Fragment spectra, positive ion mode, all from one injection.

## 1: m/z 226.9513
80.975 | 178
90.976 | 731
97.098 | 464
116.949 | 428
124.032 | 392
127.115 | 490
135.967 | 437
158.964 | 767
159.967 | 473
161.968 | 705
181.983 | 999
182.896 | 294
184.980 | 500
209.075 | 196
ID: Reads as inorganic or metal-containing ion. A better scan would help confirm this. Estimated probability 0.78. Retention 9.5 min.

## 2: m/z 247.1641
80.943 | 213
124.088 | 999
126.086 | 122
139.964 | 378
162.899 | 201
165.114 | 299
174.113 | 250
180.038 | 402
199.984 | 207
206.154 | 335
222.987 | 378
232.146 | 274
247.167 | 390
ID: Tentative composition C12H19N6+. A better scan would help confirm this. Retention 9.8 min.

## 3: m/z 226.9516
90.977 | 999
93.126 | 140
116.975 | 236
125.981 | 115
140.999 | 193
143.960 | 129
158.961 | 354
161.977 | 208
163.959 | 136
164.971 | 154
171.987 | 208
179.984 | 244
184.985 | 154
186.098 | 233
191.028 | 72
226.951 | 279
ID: Reads as inorganic or metal-containing ion. A better scan would help confirm this. Estimated probability 0.78. Retention 9.6 min.

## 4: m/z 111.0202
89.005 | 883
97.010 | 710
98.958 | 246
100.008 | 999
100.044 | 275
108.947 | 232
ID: Tentative composition C2H8O3P+. Some main peaks are unassigned, so the spectrum may be mixed. Retention 9.1 min.

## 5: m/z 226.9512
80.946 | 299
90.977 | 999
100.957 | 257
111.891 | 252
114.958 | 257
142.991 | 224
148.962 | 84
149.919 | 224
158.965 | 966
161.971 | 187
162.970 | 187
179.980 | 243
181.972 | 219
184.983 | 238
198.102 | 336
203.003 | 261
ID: Probably not a sample metabolite as such: salt cluster ion, C3H3O6Na4+. A better scan would help confirm this. Estimated probability 0.95. Retention 9.4 min.

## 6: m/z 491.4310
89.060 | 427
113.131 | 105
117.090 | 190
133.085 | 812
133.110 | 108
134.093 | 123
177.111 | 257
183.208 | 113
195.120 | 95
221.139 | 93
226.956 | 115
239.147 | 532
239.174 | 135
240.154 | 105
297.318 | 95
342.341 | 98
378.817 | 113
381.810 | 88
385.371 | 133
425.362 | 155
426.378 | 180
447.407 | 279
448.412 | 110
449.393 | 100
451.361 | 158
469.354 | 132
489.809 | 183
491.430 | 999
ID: C28H59O6+; most likely C28H58O6 as [M+H]+. No structure assigned. Estimated probability 0.79. Retention 8.9 min.
Fragment ions: 117.090 C6H13O2+; 239.147 C10H23O6+; 425.362 C26H49O4+ (C2H10O2 lost); 447.407 C26H55O5+ (C2H4O lost); 491.430 C28H59O6+ precursor
Chance of each structure for C28H58O6 [M+H]+: 2-[2-[2-[2-(2-octadecoxyethoxy)ethoxy]ethoxy]ethoxy]ethanol, CCCCCCCCCCCCCCCCCCOCCOCCOCCOCCOCCO, p=0.29; CCCCCCCCCCCCOCCOCCOCCOCCOCCOCCCCCC, p=0.09; CCCCCCCCCCCCCOCCOCCOCCOCCOCCOCCCCC, p=0.06; CCCCCCCCCCOCCOCCOCCOCCOCCOCCCCCCCC, p=0.06; CCCCCCCCCC(CCCCCCC)COCCOCCOCCOCCOCCO, p=0.05; not listed, p=0.45

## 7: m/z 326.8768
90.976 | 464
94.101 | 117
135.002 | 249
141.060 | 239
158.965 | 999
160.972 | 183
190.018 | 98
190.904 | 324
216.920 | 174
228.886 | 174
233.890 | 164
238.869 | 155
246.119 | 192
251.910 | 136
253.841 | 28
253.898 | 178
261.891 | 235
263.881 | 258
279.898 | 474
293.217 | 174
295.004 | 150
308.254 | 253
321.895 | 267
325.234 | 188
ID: Reads as inorganic or metal-containing ion. A better scan would help confirm this. Estimated probability 0.77. Retention 9.5 min.

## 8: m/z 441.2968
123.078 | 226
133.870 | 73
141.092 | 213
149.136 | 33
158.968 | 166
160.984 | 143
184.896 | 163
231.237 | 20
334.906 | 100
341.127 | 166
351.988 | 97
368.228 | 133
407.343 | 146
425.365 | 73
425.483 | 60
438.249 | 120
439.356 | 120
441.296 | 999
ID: Tentative composition C26H42NaO4+. This ion alone may not settle the call. Retention 9.1 min.

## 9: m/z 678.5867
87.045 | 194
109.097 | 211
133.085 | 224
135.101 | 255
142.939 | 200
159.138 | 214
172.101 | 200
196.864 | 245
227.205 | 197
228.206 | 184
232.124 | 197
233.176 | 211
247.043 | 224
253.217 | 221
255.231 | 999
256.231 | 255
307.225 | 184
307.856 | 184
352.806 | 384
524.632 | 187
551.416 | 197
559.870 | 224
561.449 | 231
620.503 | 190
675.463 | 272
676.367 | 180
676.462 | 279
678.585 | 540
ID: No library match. No formula scored well. Low-mass fragments fit 135.101 C6H15O3+, 87.045 C4H7O2+. Retention 9.5 min.

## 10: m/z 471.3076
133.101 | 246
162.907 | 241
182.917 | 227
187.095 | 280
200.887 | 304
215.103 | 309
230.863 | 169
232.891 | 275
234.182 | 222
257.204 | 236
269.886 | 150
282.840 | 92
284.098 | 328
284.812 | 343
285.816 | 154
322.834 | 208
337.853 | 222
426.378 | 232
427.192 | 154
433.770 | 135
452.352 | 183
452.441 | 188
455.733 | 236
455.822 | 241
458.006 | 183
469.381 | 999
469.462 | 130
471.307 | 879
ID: Tentative composition C27H44NaO5+. This ion alone may not settle the call. Some main peaks are unassigned, so the spectrum may be mixed. Retention 9.1 min.

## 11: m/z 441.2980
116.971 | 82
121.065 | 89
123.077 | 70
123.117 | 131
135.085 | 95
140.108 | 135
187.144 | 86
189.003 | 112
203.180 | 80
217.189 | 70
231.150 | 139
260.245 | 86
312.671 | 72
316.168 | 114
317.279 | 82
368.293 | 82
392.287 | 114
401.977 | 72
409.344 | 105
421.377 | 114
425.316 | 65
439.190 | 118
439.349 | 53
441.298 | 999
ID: Tentative composition C26H42NaO4+. This ion alone may not settle the call. Retention 9.1 min.

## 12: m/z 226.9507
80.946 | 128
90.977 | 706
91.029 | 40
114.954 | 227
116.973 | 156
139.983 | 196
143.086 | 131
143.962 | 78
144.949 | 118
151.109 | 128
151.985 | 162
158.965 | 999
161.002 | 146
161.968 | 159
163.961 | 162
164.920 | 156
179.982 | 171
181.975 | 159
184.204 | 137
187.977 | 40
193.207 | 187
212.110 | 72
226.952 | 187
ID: Probably not a sample metabolite as such: salt cluster ion, C3H3O6Na4+. A better scan would help confirm this. Estimated probability 0.95. Retention 9.7 min.

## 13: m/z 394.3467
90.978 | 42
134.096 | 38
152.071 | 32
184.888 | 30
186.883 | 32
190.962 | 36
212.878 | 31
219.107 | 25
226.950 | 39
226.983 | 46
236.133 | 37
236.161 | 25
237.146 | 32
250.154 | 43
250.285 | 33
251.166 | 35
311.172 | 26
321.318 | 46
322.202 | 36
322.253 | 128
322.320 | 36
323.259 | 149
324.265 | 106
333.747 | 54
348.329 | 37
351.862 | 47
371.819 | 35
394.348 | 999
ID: Tentatively DODPA, CC(C)(C)CC(C)(C)c1ccc(Nc2ccc(C(C)(C)CC(C)(C)C)cc2)cc1 or a related isomer (C28H43N, [M+H]+). Retention 9.4 min.

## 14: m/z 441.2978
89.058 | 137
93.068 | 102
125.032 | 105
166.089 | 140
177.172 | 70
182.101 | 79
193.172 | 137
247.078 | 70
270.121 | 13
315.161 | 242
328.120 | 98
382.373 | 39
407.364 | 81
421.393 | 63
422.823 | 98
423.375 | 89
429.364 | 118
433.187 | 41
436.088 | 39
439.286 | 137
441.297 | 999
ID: Tentative composition C26H42NaO4+. This ion alone may not settle the call. Retention 9.0 min.

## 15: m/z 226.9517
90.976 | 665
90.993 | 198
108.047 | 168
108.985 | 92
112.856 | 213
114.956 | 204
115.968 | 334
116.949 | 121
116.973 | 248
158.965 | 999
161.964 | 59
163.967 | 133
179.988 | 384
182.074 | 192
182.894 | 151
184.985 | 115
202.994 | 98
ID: Probably not a sample metabolite as such: salt cluster ion, C3HO4F3Na3+. A better scan would help confirm this. Estimated probability 0.95. Retention 9.8 min.

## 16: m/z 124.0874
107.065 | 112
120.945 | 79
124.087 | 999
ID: Composition C6H10N3+; not identified further. A better scan would help confirm this. Retention 9.6 min.

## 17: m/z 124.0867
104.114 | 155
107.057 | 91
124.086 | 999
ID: Composition C6H10N3+; not identified further. A better scan would help confirm this. Retention 9.0 min.

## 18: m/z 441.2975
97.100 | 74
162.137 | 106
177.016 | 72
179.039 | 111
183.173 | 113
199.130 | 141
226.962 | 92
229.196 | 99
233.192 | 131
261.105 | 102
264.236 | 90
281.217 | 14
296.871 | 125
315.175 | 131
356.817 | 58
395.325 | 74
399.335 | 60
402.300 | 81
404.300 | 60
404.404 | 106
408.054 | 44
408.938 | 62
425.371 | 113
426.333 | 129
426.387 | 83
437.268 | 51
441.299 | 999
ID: Tentative composition C26H42NaO4+. This ion alone may not settle the call. Retention 9.1 min.

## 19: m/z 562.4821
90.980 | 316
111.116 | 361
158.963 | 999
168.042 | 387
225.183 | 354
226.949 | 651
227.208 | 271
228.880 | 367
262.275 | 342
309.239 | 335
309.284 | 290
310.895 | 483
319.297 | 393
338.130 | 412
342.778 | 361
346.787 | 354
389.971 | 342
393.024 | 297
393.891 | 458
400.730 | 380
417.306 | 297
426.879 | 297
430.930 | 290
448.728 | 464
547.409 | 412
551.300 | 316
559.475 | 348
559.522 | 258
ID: Composition C33H65NNaO4+; not identified further. This ion alone may not settle the call. Some main peaks are unassigned, so the spectrum may be mixed. Retention 9.8 min.

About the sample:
Organism: Homo sapiens
MS platform: maXis
Sample metadata: clinical group: healthy; method: C18 positive ESI, maXis Q-TOF; material: skin swab, Face; treatment: personal products resumed; time: week 8.5
Dataset: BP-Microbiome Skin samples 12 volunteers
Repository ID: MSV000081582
